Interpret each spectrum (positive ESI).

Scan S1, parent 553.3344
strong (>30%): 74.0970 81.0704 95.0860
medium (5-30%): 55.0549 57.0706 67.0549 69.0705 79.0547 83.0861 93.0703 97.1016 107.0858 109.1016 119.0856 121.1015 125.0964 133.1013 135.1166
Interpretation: Low-mass fragments fit 135.1166 C10H15+, 125.0964 C8H13O+, 119.0856 C9H11+, 109.1016 C8H13+, 107.0858 C8H11+, 97.1016 C7H13+, 95.0860 C7H11+, 93.0703 C7H9+, 83.0861 C6H11+, 81.0704 C6H9+, 79.0547 C6H7+, 74.0970 C4H12N+. Elutes at 9.3 min.

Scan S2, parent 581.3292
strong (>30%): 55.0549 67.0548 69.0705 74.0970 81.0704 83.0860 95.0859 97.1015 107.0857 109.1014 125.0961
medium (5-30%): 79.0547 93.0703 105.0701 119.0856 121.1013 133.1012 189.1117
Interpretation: Low-mass fragments fit 125.0961 C8H13O+, 119.0856 C9H11+, 109.1014 C8H13+, 107.0857 C8H11+, 105.0701 C8H9+, 97.1015 C7H13+, 95.0859 C7H11+, 93.0703 C7H9+, 83.0860 C6H11+, 81.0704 C6H9+, 79.0547 C6H7+, 74.0970 C4H12N+, 69.0705 C5H9+, 67.0548 C5H7+. Elutes at 9.3 min.

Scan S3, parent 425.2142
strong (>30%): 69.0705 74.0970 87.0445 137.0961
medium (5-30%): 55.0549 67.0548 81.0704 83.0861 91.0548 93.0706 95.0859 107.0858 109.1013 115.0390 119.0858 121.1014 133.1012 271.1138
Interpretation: Low-mass fragments fit 137.0961 C9H13O+, 119.0858 C9H11+, 115.0390 C5H7O3+, 109.1013 C8H13+, 107.0858 C8H11+, 95.0859 C7H11+, 91.0548 C7H7+, 87.0445 C4H7O2+, 83.0861 C6H11+, 81.0704 C6H9+, 74.0970 C4H12N+, 67.0548 C5H7+. Elutes at 9.4 min.

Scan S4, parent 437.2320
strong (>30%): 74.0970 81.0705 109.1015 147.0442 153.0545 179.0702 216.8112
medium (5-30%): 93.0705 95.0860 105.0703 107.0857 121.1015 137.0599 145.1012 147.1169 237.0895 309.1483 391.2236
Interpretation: Low-mass fragments fit 153.0545 C8H9O3+, 137.0599 C8H9O2+, 109.1015 C8H13+, 107.0857 C8H11+, 105.0703 C8H9+, 95.0860 C7H11+, 93.0705 C7H9+. Elutes at 9.4 min.

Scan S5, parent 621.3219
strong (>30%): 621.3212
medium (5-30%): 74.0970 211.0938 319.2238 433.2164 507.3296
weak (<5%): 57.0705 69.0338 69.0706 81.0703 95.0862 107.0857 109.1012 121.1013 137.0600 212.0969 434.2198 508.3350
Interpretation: Low-mass fragments fit 137.0600 C8H9O2+, 109.1012 C8H13+, 107.0857 C8H11+, 95.0862 C7H11+, 81.0703 C6H9+, 74.0970 C4H12N+, 69.0338 C4H5O+. Elutes at 9.4 min.

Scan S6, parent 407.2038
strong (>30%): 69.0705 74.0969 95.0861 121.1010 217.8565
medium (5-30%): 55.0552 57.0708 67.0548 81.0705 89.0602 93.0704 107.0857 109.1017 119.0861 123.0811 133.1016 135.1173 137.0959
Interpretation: Low-mass fragments fit 137.0959 C9H13O+, 135.1173 C10H15+, 123.0811 C8H11O+, 119.0861 C9H11+, 109.1017 C8H13+, 107.0857 C8H11+, 95.0861 C7H11+, 93.0704 C7H9+, 89.0602 C4H9O2+, 74.0969 C4H12N+, 67.0548 C5H7+. Elutes at 9.4 min.

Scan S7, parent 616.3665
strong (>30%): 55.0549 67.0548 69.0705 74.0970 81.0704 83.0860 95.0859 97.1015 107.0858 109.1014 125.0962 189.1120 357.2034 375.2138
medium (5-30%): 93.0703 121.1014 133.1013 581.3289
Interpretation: Low-mass fragments fit 125.0962 C8H13O+, 109.1014 C8H13+, 107.0858 C8H11+, 97.1015 C7H13+, 95.0859 C7H11+, 93.0703 C7H9+, 83.0860 C6H11+, 81.0704 C6H9+, 74.0970 C4H12N+. Elutes at 9.4 min.

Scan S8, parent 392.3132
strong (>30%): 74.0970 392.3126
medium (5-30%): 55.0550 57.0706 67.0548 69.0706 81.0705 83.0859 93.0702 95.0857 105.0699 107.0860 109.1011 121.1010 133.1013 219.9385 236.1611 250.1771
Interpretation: C22H43NNaO3+; most likely C22H43NO3 as [M+Na]+. No structure assigned. This ion alone may not settle the call. (p = 0.87). Elutes at 9.4 min.
Peak assignments: 392.3126: precursor; 109.1011: C8H13+; 107.0860: C8H11+; 105.0699: C8H9+; 95.0857: C7H11+; 93.0702: C7H9+; 83.0859: C6H11+; 81.0705: C6H9+; 74.0970: C4H12N+; 69.0706: C5H9+; 67.0548: C5H7+; 57.0706: C4H9+; 55.0550: C4H7+

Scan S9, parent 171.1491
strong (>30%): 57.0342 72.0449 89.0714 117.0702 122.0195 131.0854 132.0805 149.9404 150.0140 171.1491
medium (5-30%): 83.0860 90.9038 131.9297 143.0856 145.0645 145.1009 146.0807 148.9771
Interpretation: C9H19N2O+; most likely C9H18N2O as [M+H]+. No structure assigned. Elutes at 9.4 min.

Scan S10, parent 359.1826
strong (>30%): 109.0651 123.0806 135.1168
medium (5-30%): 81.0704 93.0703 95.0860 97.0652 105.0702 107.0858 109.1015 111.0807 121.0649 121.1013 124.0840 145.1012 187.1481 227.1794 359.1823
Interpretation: Tentative composition C19H28NaO5+. This ion alone may not settle the call. (p = 0.88). Elutes at 9.4 min.
Peak assignments: 359.1823: precursor; 227.1794: C17H23+; 187.1481: C14H19+; 135.1168: C10H15+; 123.0806: C8H11O+; 121.0649: C8H9O+; 111.0807: C7H11O+; 109.1015: C8H13+; 109.0651: C7H9O+; 107.0858: C8H11+; 105.0702: C8H9+; 97.0652: C6H9O+; 95.0860: C7H11+; 93.0703: C7H9+; 81.0704: C6H9+

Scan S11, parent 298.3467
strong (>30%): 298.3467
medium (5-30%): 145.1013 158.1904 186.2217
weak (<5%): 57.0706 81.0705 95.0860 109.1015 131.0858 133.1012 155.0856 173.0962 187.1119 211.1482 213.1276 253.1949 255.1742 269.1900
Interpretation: The ion is C20H44N+. Elutes at 9.4 min.

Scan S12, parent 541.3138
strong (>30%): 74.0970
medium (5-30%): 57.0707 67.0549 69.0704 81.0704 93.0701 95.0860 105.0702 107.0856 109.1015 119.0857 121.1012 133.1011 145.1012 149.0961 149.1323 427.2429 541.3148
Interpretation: Tentative composition C30H46NaO7+. This ion alone may not settle the call. Elutes at 9.4 min.

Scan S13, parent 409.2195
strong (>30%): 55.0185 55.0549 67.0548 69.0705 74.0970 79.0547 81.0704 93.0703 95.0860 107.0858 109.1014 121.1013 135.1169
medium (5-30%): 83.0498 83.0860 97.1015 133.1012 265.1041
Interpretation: Tentative composition C20H34NaO7+. The call may need more than this one scan. (p = 0.52). Elutes at 9.4 min.
Peak assignments: 265.1041: C12H18NaO5+; 135.1169: C10H15+; 109.1014: C8H13+; 107.0858: C8H11+; 97.1015: C7H13+; 95.0860: C7H11+; 93.0703: C7H9+; 83.0860: C6H11+; 83.0498: C5H7O+; 81.0704: C6H9+; 79.0547: C6H7+; 69.0705: C5H9+; 67.0548: C5H7+; 55.0549: C4H7+; 55.0185: C3H3O+

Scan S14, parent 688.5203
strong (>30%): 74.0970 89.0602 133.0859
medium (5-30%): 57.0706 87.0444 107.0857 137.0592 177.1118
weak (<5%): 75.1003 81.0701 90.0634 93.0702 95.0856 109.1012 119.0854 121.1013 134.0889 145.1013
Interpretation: Tentative composition C34H74NO12+. (p = 0.64). Elutes at 9.4 min.
Peak assignments: 177.1118: C8H17O4+; 137.0592: C8H9O2+; 119.0854: C9H11+; 107.0857: C8H11+; 95.0856: C7H11+; 93.0702: C7H9+; 89.0602: C4H9O2+; 87.0444: C4H7O2+; 81.0701: C6H9+; 57.0706: C4H9+

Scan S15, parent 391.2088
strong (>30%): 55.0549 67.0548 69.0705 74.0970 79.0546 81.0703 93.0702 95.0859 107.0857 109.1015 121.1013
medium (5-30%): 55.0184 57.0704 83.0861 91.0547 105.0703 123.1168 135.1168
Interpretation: Tentative composition C20H32NaO6+. The call may need more than this one scan. (p = 0.65). Elutes at 9.4 min.
Peak assignments: 135.1168: C10H15+; 123.1168: C9H15+; 109.1015: C8H13+; 107.0857: C8H11+; 105.0703: C8H9+; 95.0859: C7H11+; 93.0702: C7H9+; 91.0547: C7H7+; 83.0861: C6H11+; 81.0703: C6H9+; 79.0546: C6H7+; 69.0705: C5H9+; 67.0548: C5H7+; 57.0704: C4H9+; 55.0549: C4H7+; 55.0184: C3H3O+

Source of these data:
Source given for the study: environmental samples
Acquired on: Q Exactive HF
Preparation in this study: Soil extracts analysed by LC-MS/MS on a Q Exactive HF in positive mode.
Method: positive mode LC-MS/MS, Q Exactive HF
Setting: forest
Material: forest soil
Study: Tuebingen Forest Soil Meta-Metabolome
Keywords: Soil, Meta-Metabolome
